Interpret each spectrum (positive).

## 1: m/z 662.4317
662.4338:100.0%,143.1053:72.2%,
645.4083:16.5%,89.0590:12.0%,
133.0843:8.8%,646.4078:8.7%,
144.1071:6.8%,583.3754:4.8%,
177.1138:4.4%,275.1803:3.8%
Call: Low-mass fragments fit 89.0590 C4H9O2+. Possible markers: 89.0590 (polyethylene glycol unit). Formula candidates: C36H60N3O8+ (72% of fragment height). Retention 271 s.

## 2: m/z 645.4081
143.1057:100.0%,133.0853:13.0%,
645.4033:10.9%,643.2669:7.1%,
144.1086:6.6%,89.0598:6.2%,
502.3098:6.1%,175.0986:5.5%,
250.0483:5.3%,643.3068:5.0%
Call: Composition C30H61O14+; not identified further. This scan alone may not settle the call. Confidence 0.90. Retention 271 s.
Peaks: 645.4033 C30H61O14+ (precursor); 143.1057 C8H15O2+; 133.0853 C6H13O3+; 89.0598 C4H9O2+
Chance of each structure for C30H60O14 [M+H]+: CCCCCC(=O)OCCOCCOCCOCCOCCOCCOCCOCCOCCOCCOCCOCCO 0.11; other 0.89

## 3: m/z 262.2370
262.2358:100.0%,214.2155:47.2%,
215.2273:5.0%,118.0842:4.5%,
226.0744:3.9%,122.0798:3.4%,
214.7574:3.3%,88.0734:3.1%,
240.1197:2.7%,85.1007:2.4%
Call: Best ion formula, uncertain: C14H32NO3+. This scan alone may not settle the call. Confidence 0.77. Retention 272 s.
Peaks: 262.2358 C14H32NO3+ (precursor); 214.2155 C13H28NO+ loss of CH4O2; 122.0798 C4H12NO3+ loss of C10H20; 85.1007 C6H13+ loss of C8H19NO3

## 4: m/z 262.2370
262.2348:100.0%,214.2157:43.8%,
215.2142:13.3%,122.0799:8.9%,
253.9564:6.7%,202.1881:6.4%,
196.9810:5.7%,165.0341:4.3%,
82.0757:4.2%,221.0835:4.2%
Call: Best ion formula, uncertain: C14H32NO3+. Confidence 0.56. Retention 273 s.
Peaks: 262.2348 C14H32NO3+ (precursor); 214.2157 C13H28NO+ loss of CH4O2; 122.0799 C4H12NO3+ loss of C10H20

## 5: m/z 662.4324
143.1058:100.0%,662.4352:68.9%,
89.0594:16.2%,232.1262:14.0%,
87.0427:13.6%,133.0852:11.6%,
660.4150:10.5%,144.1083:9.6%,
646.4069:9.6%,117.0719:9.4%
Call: Low-mass fragments fit 89.0594 C4H9O2+, 87.0427 C4H7O2+. Possible markers: 89.0594 (polyethylene glycol unit). Retention 273 s.

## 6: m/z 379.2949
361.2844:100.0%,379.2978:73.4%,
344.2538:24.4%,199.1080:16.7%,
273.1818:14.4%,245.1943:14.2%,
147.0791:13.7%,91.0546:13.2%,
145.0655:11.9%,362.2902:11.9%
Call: Mass differences fit H2O to 361.2844. Formula candidates: C22H39N2O3+ (32% of fragment height). Top candidate: [M+H]+ of C22H38N2O3. Under C22H39N2O3+: peaks explained: 361.2844 C22H37N2O2+, 147.0791 C10H11O+, 91.0546 C7H7+. Retention 275 s.

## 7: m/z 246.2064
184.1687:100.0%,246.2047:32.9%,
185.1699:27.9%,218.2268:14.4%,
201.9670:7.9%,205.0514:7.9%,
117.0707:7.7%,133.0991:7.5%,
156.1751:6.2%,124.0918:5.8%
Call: Best ion formula, uncertain: C13H28NO3+. This ion alone may not settle the call. Confidence 0.61. Retention 275 s.
Peaks: 246.2047 C13H28NO3+ (precursor); 184.1687 C11H22NO+ loss of C2H6O2

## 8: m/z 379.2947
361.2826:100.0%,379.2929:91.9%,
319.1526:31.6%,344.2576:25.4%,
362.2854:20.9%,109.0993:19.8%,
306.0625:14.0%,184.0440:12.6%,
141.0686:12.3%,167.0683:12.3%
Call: Best ion formula, uncertain: C22H39N2O3+. Confidence 0.80. Retention 276 s.
Peaks: 379.2929 C22H39N2O3+ (precursor); 361.2826 C22H37N2O2+ loss of H2O; 344.2576 C22H34NO2+ loss of H2O + NH3; 167.0683 C9H11O3+; 141.0686 C11H9+

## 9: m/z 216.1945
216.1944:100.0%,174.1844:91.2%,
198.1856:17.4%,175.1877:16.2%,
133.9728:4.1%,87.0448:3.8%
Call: Ion C12H26NO2+, likely [M+H]+ of C12H25NO2; structure open. This scan alone may not settle the call. Confidence 0.91. Retention 276 s.
Peaks: 216.1944 C12H26NO2+ (precursor); 174.1844 C10H24NO+ loss of C2H2O
Chance of each structure for C12H25NO2 [M+H]+: CC(=O)NCCCCCCCCCCO (in silico) 0.13; CCCCCCCCN(CCO)C(C)=O (in silico) 0.04; other 0.83

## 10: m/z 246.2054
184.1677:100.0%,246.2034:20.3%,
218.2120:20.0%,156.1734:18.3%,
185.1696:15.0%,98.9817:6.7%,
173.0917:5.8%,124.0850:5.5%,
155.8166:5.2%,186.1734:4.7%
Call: Ion C13H28NO3+, likely [M+H]+ of C13H27NO3; structure open. This scan alone may not settle the call. Confidence 0.79. Retention 277 s.
Peaks: 246.2034 C13H28NO3+ (precursor); 184.1677 C11H22NO+ loss of C2H6O2; 156.1734 C10H22N+ loss of C3H6O3

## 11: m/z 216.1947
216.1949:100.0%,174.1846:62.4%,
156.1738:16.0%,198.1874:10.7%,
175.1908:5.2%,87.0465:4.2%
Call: Ion C12H26NO2+, likely [M+H]+ of C12H25NO2; structure open. This scan alone may not settle the call. Confidence 0.90. Retention 278 s.
Peaks: 216.1949 C12H26NO2+ (precursor); 174.1846 C10H24NO+ loss of C2H2O; 156.1738 C10H22N+ loss of C2H4O2
Chance of each structure for C12H25NO2 [M+H]+: CC(=O)NCCCCCCCCCCO (in silico) 0.13; CCCCCCCCN(CCO)C(C)=O (in silico) 0.04; other 0.83

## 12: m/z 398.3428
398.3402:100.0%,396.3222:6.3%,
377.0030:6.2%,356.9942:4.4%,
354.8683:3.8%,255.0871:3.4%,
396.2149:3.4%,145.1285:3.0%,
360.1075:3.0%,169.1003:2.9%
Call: Best ion formula, uncertain: C27H44NO+. This scan alone may not settle the call. Retention 280 s.

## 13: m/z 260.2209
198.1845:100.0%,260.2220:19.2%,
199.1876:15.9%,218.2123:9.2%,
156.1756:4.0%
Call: Ion C14H30NO3+, likely [M+H]+ of C14H29NO3; structure open. This scan alone may not settle the call. Confidence 0.75. Retention 281 s.
Peaks: 260.2220 C14H30NO3+ (precursor); 198.1845 C12H24NO+ loss of C2H6O2
Chance of each structure for C14H29NO3 [M+H]+: N-[2-(2-hydroxyethoxy)ethyl]decanamide, CCCCCCCCCC(=O)NCCOCCO 0.14; N-[2-(2-hydroxyethoxy)ethyl]-N-octylacetamide, CCCCCCCCN(CCOCCO)C(C)=O 0.05; N-[3-(2-hydroxyethoxy)propyl]nonanamide, CCCCCCCCC(=O)NCCCOCCO 0.04; other 0.77

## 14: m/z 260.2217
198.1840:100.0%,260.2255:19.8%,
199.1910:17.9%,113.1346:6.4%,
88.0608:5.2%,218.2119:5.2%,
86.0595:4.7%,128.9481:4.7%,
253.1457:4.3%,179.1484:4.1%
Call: Ion C14H30NO3+, likely [M+H]+ of C14H29NO3; structure open. This scan alone may not settle the call. Confidence 0.73. Retention 283 s.
Peaks: 198.1840 C12H24NO+ loss of C2H6O2; 86.0595 C4H8NO+ loss of C10H22O2
Chance of each structure for C14H29NO3 [M+H]+: N-[2-(2-hydroxyethoxy)ethyl]decanamide, CCCCCCCCCC(=O)NCCOCCO 0.14; N-[2-(2-hydroxyethoxy)ethyl]-N-octylacetamide, CCCCCCCCN(CCOCCO)C(C)=O 0.05; N-[3-(2-hydroxyethoxy)propyl]nonanamide, CCCCCCCCC(=O)NCCCOCCO 0.04; other 0.77

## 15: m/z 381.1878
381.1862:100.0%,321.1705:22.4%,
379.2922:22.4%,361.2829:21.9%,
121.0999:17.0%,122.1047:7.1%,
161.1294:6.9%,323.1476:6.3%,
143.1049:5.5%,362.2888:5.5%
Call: Ion C18H30NaO7+, likely [M+Na]+ of C18H30O7; structure open. Retention 285 s.

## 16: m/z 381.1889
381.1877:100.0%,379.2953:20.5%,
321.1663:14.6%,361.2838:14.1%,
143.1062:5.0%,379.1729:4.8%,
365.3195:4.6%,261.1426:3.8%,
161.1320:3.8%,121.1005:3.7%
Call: Ion C18H30NaO7+, likely [M+Na]+ of C18H30O7; structure open. Retention 286 s.

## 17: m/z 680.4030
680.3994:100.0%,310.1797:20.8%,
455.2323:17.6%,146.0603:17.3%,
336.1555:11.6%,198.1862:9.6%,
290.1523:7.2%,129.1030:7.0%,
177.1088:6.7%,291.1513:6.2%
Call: No annotation. Retention 286 s.

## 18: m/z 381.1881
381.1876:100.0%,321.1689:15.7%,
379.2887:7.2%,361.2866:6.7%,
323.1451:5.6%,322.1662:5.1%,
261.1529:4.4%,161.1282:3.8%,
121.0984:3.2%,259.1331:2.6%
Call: Best ion formula, uncertain: C18H30NaO7+. This scan alone may not settle the call. Confidence 0.80. Retention 287 s.
Peaks: 381.1876 C18H30NaO7+ (precursor); 321.1689 C18H25O5+ loss of H5NaO2; 259.1331 C16H19O3+ loss of C2H11NaO4

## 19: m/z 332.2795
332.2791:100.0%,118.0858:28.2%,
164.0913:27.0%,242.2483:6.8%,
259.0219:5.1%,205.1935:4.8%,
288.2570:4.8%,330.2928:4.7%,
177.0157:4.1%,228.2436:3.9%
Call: Best ion formula, uncertain: C18H38NO4+. This scan alone may not settle the call. Confidence 0.84. Retention 287 s.
Peaks: 332.2791 C18H38NO4+ (precursor); 205.1935 C15H25+ loss of C3H13NO4; 164.0913 C6H14NO4+ loss of C12H24

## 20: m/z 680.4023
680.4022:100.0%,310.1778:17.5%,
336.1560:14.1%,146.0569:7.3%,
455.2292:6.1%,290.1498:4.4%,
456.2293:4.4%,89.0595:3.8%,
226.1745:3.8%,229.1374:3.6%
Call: Low-mass fragments fit 89.0595 C4H9O2+. Possible markers: 89.0595 (polyethylene glycol unit). Retention 288 s.

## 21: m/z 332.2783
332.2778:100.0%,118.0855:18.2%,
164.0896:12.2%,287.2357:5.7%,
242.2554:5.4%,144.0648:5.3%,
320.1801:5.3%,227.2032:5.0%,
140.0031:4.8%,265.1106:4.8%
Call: Best ion formula, uncertain: C18H38NO4+. Retention 288 s.

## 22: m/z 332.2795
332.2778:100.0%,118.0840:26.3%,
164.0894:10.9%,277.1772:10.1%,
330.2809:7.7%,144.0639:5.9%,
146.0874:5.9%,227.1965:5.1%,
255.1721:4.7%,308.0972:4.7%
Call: Best ion formula, uncertain: C18H38NO4+. This scan alone may not settle the call. Retention 289 s.

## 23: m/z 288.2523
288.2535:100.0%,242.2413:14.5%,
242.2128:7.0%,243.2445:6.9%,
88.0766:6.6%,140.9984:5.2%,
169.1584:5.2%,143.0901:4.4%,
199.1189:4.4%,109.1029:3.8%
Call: Ion C16H34NO3+, likely [M+H]+ of C16H33NO3; structure open. Retention 292 s.

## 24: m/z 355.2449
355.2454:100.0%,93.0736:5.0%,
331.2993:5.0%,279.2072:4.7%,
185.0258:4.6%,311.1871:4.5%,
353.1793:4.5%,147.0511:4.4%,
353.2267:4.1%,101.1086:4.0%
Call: Best ion formula, uncertain: C18H36NaO5+. This ion alone may not settle the call. Retention 293 s.

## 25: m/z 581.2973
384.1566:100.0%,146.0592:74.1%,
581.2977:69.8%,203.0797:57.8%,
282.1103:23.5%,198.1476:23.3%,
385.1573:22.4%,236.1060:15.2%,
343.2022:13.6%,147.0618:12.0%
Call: Best ion formula, uncertain: C31H41N4O7+. Confidence 0.74. Retention 293 s.
Peaks: 581.2977 C31H41N4O7+ (precursor); 384.1566 C22H24O6+•; 282.1103 C17H16NO3+; 236.1060 C16H14NO+; 203.0797 C11H11N2O2+; 198.1476 C11H20NO2+; 146.0592 C9H8NO+

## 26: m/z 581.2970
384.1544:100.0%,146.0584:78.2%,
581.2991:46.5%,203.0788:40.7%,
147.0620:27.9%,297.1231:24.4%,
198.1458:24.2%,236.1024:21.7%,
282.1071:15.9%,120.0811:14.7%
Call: Best ion formula, uncertain: C31H41N4O7+. This scan alone may not settle the call. Confidence 0.72. Retention 294 s.
Peaks: 581.2991 C31H41N4O7+ (precursor); 384.1544 C20H22N3O5+ loss of C11H19NO2; 297.1231 C17H17N2O3+; 282.1071 C12H16N3O5+; 236.1024 C11H14N3O3+; 203.0788 C11H11N2O2+; 146.0584 C9H8NO+; 120.0811 C8H10N+

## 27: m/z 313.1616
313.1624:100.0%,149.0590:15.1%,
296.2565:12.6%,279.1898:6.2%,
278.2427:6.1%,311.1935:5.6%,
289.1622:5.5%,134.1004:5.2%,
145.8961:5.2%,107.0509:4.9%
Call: No annotation. Retention 295 s.

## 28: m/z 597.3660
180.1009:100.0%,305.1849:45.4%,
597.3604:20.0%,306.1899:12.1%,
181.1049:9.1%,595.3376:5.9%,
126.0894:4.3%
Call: Tentatively Stercobilinogen, CCC1C(=O)NC(Cc2[nH]c(Cc3[nH]c(CC4NC(=O)C(C)C4CC)c(C)c3CCC(=O)O)c(CCC(=O)O)c2C)C1C (C33H48N4O6, [M+H]+). Confidence 0.69. Retention 296 s.
Peaks: 597.3604 C33H49N4O6+ (precursor); 305.1849 C17H25N2O3+; 180.1009 C10H14NO2+
Chance of each structure for C33H48N4O6 [M+H]+: Stercobilinogen, CCC1C(=O)NC(Cc2[nH]c(Cc3[nH]c(CC4NC(=O)C(C)C4CC)c(C)c3CCC(=O)O)c(CCC(=O)O)c2C)C1C 0.69; other 0.31

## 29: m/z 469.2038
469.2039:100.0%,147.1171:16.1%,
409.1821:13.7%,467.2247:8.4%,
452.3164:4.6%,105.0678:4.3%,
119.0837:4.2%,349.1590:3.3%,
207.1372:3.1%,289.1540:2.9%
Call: Best ion formula, uncertain: C21H34NaO10+. Confidence 0.59. Retention 299 s.
Peaks: 469.2039 C21H34NaO10+ (precursor); 349.1590 C17H26NaO6+ loss of C4H8O4; 207.1372 C13H19O2+; 147.1171 C11H15+; 119.0837 C9H11+

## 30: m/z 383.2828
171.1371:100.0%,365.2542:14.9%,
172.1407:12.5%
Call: Ion C18H40NO7+, likely [M+NH4]+ of C18H36O7; structure open. What was isolated is the M+1 isotope of that ion. Confidence 0.74. Retention 300 s.

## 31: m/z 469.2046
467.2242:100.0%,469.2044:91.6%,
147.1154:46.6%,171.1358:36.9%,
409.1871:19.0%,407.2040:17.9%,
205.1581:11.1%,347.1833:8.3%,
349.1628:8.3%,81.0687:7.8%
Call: Best ion formula, uncertain: C21H34NaO10+. This scan alone may not settle the call. Retention 300 s.

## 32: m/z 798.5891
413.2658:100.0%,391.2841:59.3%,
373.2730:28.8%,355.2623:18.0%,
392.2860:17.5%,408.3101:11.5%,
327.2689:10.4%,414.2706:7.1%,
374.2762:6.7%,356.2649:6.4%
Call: Best ion formula, uncertain: C48H80NO8+. This ion alone may not settle the call. Confidence 0.75. Retention 301 s.
Peaks: 413.2658 C26H37O4+; 408.3101 C24H42NO4+; 373.2730 C24H37O3+; 355.2623 C24H35O2+

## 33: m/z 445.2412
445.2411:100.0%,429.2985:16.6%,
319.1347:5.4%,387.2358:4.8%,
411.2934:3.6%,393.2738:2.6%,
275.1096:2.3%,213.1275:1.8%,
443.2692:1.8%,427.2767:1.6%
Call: Best ion formula, uncertain: C20H38NaO9+. This scan alone may not settle the call. Retention 303 s.

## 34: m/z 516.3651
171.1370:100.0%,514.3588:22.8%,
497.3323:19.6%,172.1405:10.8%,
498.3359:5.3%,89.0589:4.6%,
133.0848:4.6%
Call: Formula candidates: C31H50NO5+ (55% of fragment height). Retention 303 s.

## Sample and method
Sample origin: Homo sapiens
Instrument: maXis impact HD
Preparation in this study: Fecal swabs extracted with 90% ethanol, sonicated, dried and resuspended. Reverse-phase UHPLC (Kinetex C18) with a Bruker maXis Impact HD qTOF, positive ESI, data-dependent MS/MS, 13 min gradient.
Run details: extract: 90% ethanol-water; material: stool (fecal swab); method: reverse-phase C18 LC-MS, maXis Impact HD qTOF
Data set: American Gut Phase 1 - Metabolomics
